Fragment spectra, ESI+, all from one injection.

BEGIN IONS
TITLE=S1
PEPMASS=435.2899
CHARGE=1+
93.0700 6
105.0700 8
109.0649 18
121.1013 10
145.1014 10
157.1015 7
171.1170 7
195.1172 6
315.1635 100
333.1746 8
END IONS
Composition C29H39O3+; not identified further. Much of the strong signal is not assigned to this ion. It comes off at 5.3 min.

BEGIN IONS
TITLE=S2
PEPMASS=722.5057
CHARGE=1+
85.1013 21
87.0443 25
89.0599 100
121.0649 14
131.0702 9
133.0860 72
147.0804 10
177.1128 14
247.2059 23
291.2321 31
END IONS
Tentatively CCCCCCCCCc1ccc(OCCOCCOCCOCCOCCOCCOCCOCCOCCOCCOCCO)cc1 or a related isomer (C37H68O12, [M+NH4]+). Class: Phenol ethers. It comes off at 5.4 min.
Annotated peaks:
  291.2321 C19H31O2+
  247.2059 C17H27O+
  177.1128 C8H17O4+
  147.0804 C10H11O+
  133.0860 C6H13O3+
  131.0702 C6H11O3+
  121.0649 C8H9O+
  89.0599 C4H9O2+
  87.0443 C4H7O2+
  85.1013 C6H13+
Ranked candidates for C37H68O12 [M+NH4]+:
  CCCCCCCCCc1ccc(OCCOCCOCCOCCOCCOCCOCCOCCOCCOCCOCCO)cc1, p=0.37
  CCCCCCC(C)(C)c1ccc(OCCOCCOCCOCCOCCOCCOCCOCCOCCOCCOCCO)cc1, p=0.11
  CCC(C)CCC(CC)c1ccc(OCCOCCOCCOCCOCCOCCOCCOCCOCCOCCOCCO)cc1, p=0.06
  other, p=0.46

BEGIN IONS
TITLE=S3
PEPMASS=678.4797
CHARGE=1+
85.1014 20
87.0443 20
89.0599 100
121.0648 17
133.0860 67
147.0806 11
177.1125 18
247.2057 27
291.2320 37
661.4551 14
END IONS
Tentatively CCCCCCCCCc1ccc(OCCOCCOCCOCCOCCOCCOCCOCCOCCOCCO)cc1 or a related isomer (C35H64O11, [M+NH4]+). Class: Phenol ethers. It comes off at 5.4 min.
Annotated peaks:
  661.4551 C35H65O11+ loss of NH3
  291.2320 C19H31O2+
  247.2057 C17H27O+
  177.1125 C8H17O4+
  147.0806 C10H11O+
  133.0860 C6H13O3+
  121.0648 C8H9O+
  89.0599 C4H9O2+
  87.0443 C4H7O2+
  85.1014 C6H13+
Ranked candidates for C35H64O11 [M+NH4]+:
  CCCCCCCCCc1ccc(OCCOCCOCCOCCOCCOCCOCCOCCOCCOCCO)cc1, p=0.18
  CCCCCCC(C)(C)c1ccc(OCCOCCOCCOCCOCCOCCOCCOCCOCCOCCO)cc1, p=0.14
  CC(C)CC(C)CC(C)c1ccc(OCCOCCOCCOCCOCCOCCOCCOCCOCCOCCO)cc1, p=0.06
  other, p=0.62

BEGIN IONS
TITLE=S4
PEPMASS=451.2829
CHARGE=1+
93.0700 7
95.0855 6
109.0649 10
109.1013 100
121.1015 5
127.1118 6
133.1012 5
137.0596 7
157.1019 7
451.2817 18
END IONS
Tentative formulas, best first: C22H44O7P+ (100% of fragment height). Low-mass fragments fit 157.1019 C12H13+, 133.1012 C10H13+, 127.1118 C8H15O+, 121.1015 C9H13+, 109.1013 C8H13+, 109.0649 C7H9O+, 95.0855 C7H11+, 93.0700 C7H9+. It comes off at 5.4 min.

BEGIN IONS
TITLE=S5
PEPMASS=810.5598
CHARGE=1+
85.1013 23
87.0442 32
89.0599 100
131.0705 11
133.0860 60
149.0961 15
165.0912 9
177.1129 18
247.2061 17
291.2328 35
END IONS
Tentatively CCCCCCCCCc1ccc(OCCOCCOCCOCCOCCOCCOCCOCCOCCOCCOCCOCCOCCO)cc1 or a related isomer (C41H76O14, [M+NH4]+). It comes off at 5.4 min.
Annotated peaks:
  291.2328 C19H31O2+
  247.2061 C17H27O+
  177.1129 C8H17O4+
  165.0912 C10H13O2+
  149.0961 C10H13O+
  133.0860 C6H13O3+
  131.0705 C6H11O3+
  89.0599 C4H9O2+
  87.0442 C4H7O2+
  85.1013 C6H13+
Ranked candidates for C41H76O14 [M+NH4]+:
  CCCCCCCCCc1ccc(OCCOCCOCCOCCOCCOCCOCCOCCOCCOCCOCCOCCOCCO)cc1, p=0.23
  CCCCCCC(C)(C)c1ccc(OCCOCCOCCOCCOCCOCCOCCOCCOCCOCCOCCOCCOCCO)cc1, p=0.05
  CCC(C)CCC(CC)c1ccc(OCCOCCOCCOCCOCCOCCOCCOCCOCCOCCOCCOCCOCCO)cc1, p=0.05
  CCCCCC(C)(CC)c1ccc(OCCOCCOCCOCCOCCOCCOCCOCCOCCOCCOCCOCCOCCO)cc1, p=0.03
  other, p=0.64

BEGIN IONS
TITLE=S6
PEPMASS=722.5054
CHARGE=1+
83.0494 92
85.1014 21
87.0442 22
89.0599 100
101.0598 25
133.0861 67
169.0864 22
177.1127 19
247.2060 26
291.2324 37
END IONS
Tentatively CCCCCCCCCc1ccc(OCCOCCOCCOCCOCCOCCOCCOCCOCCOCCOCCO)cc1 or a related isomer (C37H68O12, [M+NH4]+). It comes off at 5.5 min.
Annotated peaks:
  291.2324 C19H31O2+
  247.2060 C17H27O+
  177.1127 C8H17O4+
  169.0864 C9H13O3+
  133.0861 C6H13O3+
  101.0598 C5H9O2+
  89.0599 C4H9O2+
  87.0442 C4H7O2+
  85.1014 C6H13+
  83.0494 C5H7O+
Ranked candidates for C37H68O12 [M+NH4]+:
  CCCCCCCCCc1ccc(OCCOCCOCCOCCOCCOCCOCCOCCOCCOCCOCCO)cc1, p=0.34
  CCCCCCC(C)(C)c1ccc(OCCOCCOCCOCCOCCOCCOCCOCCOCCOCCOCCO)cc1, p=0.09
  CCC(C)CCC(CC)c1ccc(OCCOCCOCCOCCOCCOCCOCCOCCOCCOCCOCCO)cc1, p=0.04
  other, p=0.53

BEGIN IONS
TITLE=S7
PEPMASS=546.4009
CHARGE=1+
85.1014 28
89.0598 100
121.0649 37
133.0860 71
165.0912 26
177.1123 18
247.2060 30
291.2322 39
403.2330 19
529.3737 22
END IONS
Tentatively CCCCCCCCCc1ccc(OCCOCCOCCOCCOCCOCCOCCO)cc1 or a related isomer (C29H52O8, [M+NH4]+). Class: Benzene and substituted derivatives. It comes off at 5.5 min.
Annotated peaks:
  529.3737 C29H53O8+ loss of NH3
  403.2330 C20H35O8+
  291.2322 C19H31O2+
  247.2060 C17H27O+
  165.0912 C10H13O2+
  121.0649 C8H9O+
  85.1014 C6H13+
Ranked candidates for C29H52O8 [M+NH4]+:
  CCCCCCCCCc1ccc(OCCOCCOCCOCCOCCOCCOCCO)cc1, p=0.22
  CCCCCCC(C)(C)c1ccc(OCCOCCOCCOCCOCCOCCOCCO)cc1, p=0.18
  other, p=0.60

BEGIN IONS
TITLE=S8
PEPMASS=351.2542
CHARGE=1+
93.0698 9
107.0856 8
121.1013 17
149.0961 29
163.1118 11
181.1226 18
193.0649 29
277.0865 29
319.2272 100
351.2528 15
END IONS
Likely formula C21H34O4 ([M+H]+, ion C21H35O4+). It comes off at 5.5 min.
Annotated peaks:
  351.2528 C21H35O4+ (precursor)
  319.2272 C20H31O3+ loss of CH4O
  181.1226 C11H17O2+
  163.1118 C11H15O+
  149.0961 C10H13O+
  121.1013 C9H13+
  107.0856 C8H11+
  93.0698 C7H9+

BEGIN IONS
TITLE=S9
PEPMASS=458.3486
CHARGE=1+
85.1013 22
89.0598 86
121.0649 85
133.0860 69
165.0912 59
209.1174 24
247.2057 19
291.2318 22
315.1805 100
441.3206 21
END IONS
Tentatively CCCCCCCCCc1ccc(OCCOCCOCCOCCOCCO)cc1 or a related isomer (C25H44O6, [M+NH4]+). It comes off at 5.5 min.
Annotated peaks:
  441.3206 C25H45O6+ loss of NH3
  315.1805 C16H27O6+
  247.2057 C17H27O+
  209.1174 C12H17O3+
  165.0912 C10H13O2+
  121.0649 C8H9O+
  85.1013 C6H13+
Ranked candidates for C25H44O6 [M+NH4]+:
  CCCCCCC(C)(C)c1ccc(OCCOCCOCCOCCOCCO)cc1, p=0.28
  CCCCCCCCCc1ccc(OCCOCCOCCOCCOCCO)cc1, p=0.14
  other, p=0.58

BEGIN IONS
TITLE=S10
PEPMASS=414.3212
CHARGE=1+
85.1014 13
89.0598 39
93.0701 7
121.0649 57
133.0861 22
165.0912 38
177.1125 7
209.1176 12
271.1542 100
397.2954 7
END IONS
Likely formula C23H40O5 ([M+NH4]+, ion C23H44NO5+). It comes off at 5.5 min.
Annotated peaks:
  397.2954 C23H41O5+ loss of NH3
  271.1542 C14H23O5+
  209.1176 C12H17O3+
  165.0912 C10H13O2+
  121.0649 C8H9O+
  93.0701 C7H9+
  85.1014 C6H13+
Ranked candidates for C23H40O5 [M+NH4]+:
  CCCCCCC(C)(C)c1ccc(OCCOCCOCCOCCO)cc1, p=0.30
  other, p=0.70

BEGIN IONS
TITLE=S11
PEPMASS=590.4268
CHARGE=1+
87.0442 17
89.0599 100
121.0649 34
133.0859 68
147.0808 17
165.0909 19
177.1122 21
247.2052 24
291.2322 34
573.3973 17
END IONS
Tentatively CCCCCCCCCc1ccc(OCCOCCOCCOCCOCCOCCOCCOCCO)cc1 or a related isomer (C31H56O9, [M+NH4]+). Class: Phenol ethers. It comes off at 5.6 min.
Annotated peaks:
  291.2322 C19H31O2+
  247.2052 C17H27O+
  165.0909 C10H13O2+
  147.0808 C10H11O+
  121.0649 C8H9O+
  87.0442 C4H7O2+
Ranked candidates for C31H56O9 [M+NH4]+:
  CCCCCCCCCc1ccc(OCCOCCOCCOCCOCCOCCOCCOCCO)cc1, p=0.30
  CCCCCCC(C)(C)c1ccc(OCCOCCOCCOCCOCCOCCOCCOCCO)cc1, p=0.20
  other, p=0.50

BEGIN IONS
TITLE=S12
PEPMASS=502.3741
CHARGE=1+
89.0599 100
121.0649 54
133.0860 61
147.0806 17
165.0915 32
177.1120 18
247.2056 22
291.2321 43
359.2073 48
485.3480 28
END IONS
Tentatively CCCCCCCCCc1ccc(OCCOCCOCCOCCOCCOCCO)cc1 or a related isomer (C27H48O7, [M+NH4]+). Class: Benzene and substituted derivatives. It comes off at 5.6 min.
Annotated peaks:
  485.3480 C27H49O7+ loss of NH3
  359.2073 C18H31O7+
  247.2056 C17H27O+
  165.0915 C10H13O2+
  147.0806 C10H11O+
  121.0649 C8H9O+
Ranked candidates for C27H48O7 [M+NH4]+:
  CCCCCCC(C)(C)c1ccc(OCCOCCOCCOCCOCCOCCO)cc1, p=0.21
  CCCCCCCCCc1ccc(OCCOCCOCCOCCOCCOCCO)cc1, p=0.14
  other, p=0.65

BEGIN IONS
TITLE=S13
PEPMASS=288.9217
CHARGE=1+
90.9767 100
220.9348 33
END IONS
Reads as inorganic or metal-containing ion. This scan alone may not settle the call. It comes off at 5.6 min.

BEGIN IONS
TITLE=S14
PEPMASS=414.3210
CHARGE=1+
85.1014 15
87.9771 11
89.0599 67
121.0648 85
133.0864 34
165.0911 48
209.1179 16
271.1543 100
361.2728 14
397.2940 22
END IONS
Likely formula C23H40O5 ([M+NH4]+, ion C23H44NO5+). It comes off at 5.7 min.
Annotated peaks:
  397.2940 C23H41O5+ loss of NH3
  361.2728 C23H37O3+ loss of 2 H2O + NH3
  271.1543 C14H23O5+
  209.1179 C12H17O3+
  165.0911 C10H13O2+
  121.0648 C8H9O+
  85.1014 C6H13+
Ranked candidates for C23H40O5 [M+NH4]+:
  CCCCCCC(C)(C)c1ccc(OCCOCCOCCOCCO)cc1, p=0.30
  other, p=0.70

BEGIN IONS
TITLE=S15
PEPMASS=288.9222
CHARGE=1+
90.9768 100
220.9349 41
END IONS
Reads as inorganic or metal-containing ion. It comes off at 5.8 min.

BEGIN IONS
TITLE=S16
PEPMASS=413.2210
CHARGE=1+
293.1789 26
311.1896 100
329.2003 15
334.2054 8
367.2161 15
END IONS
Tentative formulas, best first: C21H34ClN2O4+ (96% of fragment height). Neutral losses: CH2O2 to 367.2161. It comes off at 5.9 min.

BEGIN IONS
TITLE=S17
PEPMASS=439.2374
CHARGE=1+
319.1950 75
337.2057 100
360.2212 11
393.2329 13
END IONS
Tentative formulas, best first: C21H35N4O4S+ (100% of fragment height). Neutral losses: CH2O2 to 393.2329. It comes off at 6.1 min.

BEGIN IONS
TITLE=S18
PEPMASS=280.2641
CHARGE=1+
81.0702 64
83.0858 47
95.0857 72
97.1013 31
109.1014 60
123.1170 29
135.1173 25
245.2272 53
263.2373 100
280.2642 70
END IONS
Likely the lipid FA 18:2 amide (C18H33NO, [M+H]+). It comes off at 6.2 min.
Annotated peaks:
  280.2642 C18H34NO+ (precursor)
  263.2373 C18H31O+ loss of NH3
  245.2272 C18H29+ loss of H2O + NH3
  135.1173 C10H15+
  123.1170 C9H15+
  109.1014 C8H13+
  97.1013 C7H13+
  95.0857 C7H11+
  83.0858 C6H11+
  81.0702 C6H9+

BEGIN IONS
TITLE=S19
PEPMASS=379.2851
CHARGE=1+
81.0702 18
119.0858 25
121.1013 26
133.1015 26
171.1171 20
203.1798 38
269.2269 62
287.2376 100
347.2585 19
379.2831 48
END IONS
Likely formula C23H38O4 ([M+H]+, ion C23H39O4+). Class: Glycerolipids. It comes off at 6.2 min.
Annotated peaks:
  379.2831 C23H39O4+ (precursor)
  347.2585 C22H35O3+ loss of CH4O
  287.2376 C20H31O+ loss of C3H8O3
  269.2269 C20H29+
  203.1798 C15H23+
  171.1171 C13H15+
  133.1015 C10H13+
  121.1013 C9H13+
  119.0858 C9H11+
  81.0702 C6H9+

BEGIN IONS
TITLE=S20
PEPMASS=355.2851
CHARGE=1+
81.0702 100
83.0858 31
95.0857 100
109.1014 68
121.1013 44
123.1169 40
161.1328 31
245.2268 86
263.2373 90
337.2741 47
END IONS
Likely formula C21H38O4 ([M+H]+, ion C21H39O4+). It comes off at 6.2 min.
Annotated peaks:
  337.2741 C21H37O3+ loss of H2O
  263.2373 C18H31O+ loss of C3H8O3
  245.2268 C18H29+
  161.1328 C12H17+
  123.1169 C9H15+
  121.1013 C9H13+
  109.1014 C8H13+
  95.0857 C7H11+
  83.0858 C6H11+
  81.0702 C6H9+

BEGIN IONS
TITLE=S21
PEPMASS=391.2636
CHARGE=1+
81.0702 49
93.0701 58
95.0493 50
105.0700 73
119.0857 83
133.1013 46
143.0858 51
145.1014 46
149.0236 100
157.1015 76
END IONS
Best ion formula, uncertain: C27H35O2+. This scan alone may not settle the call. It comes off at 6.3 min.
Annotated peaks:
  157.1015 C12H13+
  145.1014 C11H13+
  143.0858 C11H11+
  133.1013 C10H13+
  119.0857 C9H11+
  105.0700 C8H9+
  95.0493 C6H7O+
  93.0701 C7H9+
  81.0702 C6H9+

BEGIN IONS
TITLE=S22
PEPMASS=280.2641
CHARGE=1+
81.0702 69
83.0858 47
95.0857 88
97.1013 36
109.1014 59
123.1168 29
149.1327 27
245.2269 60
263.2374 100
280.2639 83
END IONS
Composition C18H34NO+; not identified further. Class: Fatty Acyls. It comes off at 6.4 min.
Annotated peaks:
  280.2639 C18H34NO+ (precursor)
  263.2374 C18H31O+ loss of NH3
  245.2269 C18H29+ loss of H2O + NH3
  149.1327 C11H17+
  123.1168 C9H15+
  109.1014 C8H13+
  97.1013 C7H13+
  95.0857 C7H11+
  83.0858 C6H11+
  81.0702 C6H9+

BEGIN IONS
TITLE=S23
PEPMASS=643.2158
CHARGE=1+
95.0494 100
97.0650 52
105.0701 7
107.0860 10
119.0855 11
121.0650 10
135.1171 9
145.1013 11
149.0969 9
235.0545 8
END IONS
Low-mass fragments fit 149.0969 C10H13O+, 145.1013 C11H13+, 135.1171 C10H15+, 121.0650 C8H9O+, 119.0855 C9H11+, 107.0860 C8H11+, 105.0701 C8H9+, 97.0650 C6H9O+, 95.0494 C6H7O+. It comes off at 6.4 min.

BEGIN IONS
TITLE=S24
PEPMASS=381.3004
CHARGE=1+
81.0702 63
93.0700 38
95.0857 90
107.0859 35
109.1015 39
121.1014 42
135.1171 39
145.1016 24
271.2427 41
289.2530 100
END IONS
Likely formula C23H40O4 ([M+H]+, ion C23H41O4+). Class: Glycerolipids. It comes off at 6.5 min.
Annotated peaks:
  289.2530 C20H33O+ loss of C3H8O3
  271.2427 C20H31+
  145.1016 C11H13+
  135.1171 C10H15+
  121.1014 C9H13+
  109.1015 C8H13+
  107.0859 C8H11+
  95.0857 C7H11+
  93.0700 C7H9+
  81.0702 C6H9+

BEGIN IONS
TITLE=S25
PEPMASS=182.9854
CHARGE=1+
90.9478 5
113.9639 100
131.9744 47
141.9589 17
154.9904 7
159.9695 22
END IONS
Reads as inorganic or metal-containing ion. It comes off at 6.5 min.

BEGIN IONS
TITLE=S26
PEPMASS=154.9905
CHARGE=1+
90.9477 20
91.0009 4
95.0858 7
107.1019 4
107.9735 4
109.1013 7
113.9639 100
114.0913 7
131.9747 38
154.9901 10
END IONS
Likely iron adduct ion: FeC4H7N2O+. It comes off at 6.5 min.

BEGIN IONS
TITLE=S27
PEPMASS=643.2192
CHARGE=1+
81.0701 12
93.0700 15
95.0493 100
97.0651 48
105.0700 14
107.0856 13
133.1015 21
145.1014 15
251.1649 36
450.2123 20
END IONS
Tentative formulas, best first: C24H39N2O18+ (92% of fragment height). Low-mass fragments fit 145.1014 C11H13+, 133.1015 C10H13+, 107.0856 C8H11+, 105.0700 C8H9+, 97.0651 C6H9O+, 95.0493 C6H7O+, 93.0700 C7H9+, 81.0701 C6H9+. It comes off at 6.6 min.

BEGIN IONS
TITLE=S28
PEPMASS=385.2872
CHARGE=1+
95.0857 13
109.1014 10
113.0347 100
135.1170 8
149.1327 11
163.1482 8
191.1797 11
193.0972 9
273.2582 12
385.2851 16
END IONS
Best ion formula, uncertain: C27H38Na+. This ion alone may not settle the call. It comes off at 6.6 min.

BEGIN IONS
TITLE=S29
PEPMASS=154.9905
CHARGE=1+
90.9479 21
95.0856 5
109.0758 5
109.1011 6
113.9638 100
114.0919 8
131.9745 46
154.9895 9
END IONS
Likely iron adduct ion: FeC4H7N2O+. It comes off at 6.7 min.

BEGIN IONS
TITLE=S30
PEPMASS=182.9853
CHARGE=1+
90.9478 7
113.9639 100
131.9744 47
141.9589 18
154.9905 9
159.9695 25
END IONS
Reads as inorganic or metal-containing ion. It comes off at 6.8 min.

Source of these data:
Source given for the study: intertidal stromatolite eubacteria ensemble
MS platform: Q Exactive
Preparation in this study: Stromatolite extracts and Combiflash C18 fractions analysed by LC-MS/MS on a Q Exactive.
Setting: intertidal pool
Study: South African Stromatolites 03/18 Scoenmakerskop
